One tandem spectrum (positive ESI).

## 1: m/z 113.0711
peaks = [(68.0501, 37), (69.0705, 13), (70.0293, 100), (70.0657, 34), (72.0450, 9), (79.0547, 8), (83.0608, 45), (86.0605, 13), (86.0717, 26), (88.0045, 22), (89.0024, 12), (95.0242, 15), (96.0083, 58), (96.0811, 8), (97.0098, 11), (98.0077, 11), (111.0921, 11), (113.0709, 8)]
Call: Ion formula probably C5H9N2O+. (p = 0.78). Observed at 3.8 min.
Assigned peaks: 113.0709 = C5H9N2O+ (precursor); 86.0605 = C4H8NO+ (loss of HCN); 83.0608 = C4H7N2+ (loss of CH2O); 72.0450 = C3H6NO+ (loss of C2H3N); 70.0657 = C4H8N+ (loss of HNCO); 70.0293 = C3H4NO+ (loss of C2H5N); 68.0501 = C4H6N+ (loss of CH3NO)

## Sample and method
Source: Mus musculus
Acquired on: Q Exactive Plus
Method: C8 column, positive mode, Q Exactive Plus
Strain: C3H/HeJ
Time: 17 days after infection
Treatment: infected, vehicle (water)
Health: acute Chagas disease
Material: oesophagus
Project: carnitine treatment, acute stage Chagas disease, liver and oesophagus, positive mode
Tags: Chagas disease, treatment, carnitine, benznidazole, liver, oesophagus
